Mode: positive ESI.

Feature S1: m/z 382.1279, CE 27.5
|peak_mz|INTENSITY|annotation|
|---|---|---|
|105.034|8.5|C7H5O+|
|130.065|7.0|C9H8N+|
|133.028|100.0|C8H5O2+|
|134.032|3.2||
|158.060|4.1|C10H8NO+|
|165.055|23.6|C9H9O3+|
|186.055|55.4|C11H8NO2+|
|350.101|7.4|C20H16NO5+ (CH4O lost)|
Assignment: Best ion formula, uncertain: C21H20NO6+.

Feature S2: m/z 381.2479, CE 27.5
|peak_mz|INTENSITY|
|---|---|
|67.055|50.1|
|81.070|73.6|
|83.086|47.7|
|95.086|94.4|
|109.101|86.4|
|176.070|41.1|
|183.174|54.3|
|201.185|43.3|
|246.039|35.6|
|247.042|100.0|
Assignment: Losses from the precursor: C6H12O6 to 201.185. By mass alone: 109.101 C8H13+, 95.086 C7H11+, 83.086 C6H11+, 81.070 C6H9+, 67.055 C5H7+. No formula scored well. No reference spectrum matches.

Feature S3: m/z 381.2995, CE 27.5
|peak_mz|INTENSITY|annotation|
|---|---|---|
|67.055|95.9|C5H7+|
|79.055|37.0|C6H7+|
|81.070|100.0|C6H9+|
|91.055|26.9|C7H7+|
|93.070|51.3|C7H9+|
|95.086|87.3|C7H11+|
|107.086|38.5|C8H11+|
|109.101|43.4|C8H13+|
|121.101|32.0|C9H13+|
|289.252|85.3|C20H33O+ (C3H8O3 lost)|
Assignment: Likely formula C23H40O4 ([M+H]+, ion C23H41O4+). Likely class: Glycerolipids.

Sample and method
Organism listed for the study: Clematis chinensis
Acquired on: Q Exactive
Project: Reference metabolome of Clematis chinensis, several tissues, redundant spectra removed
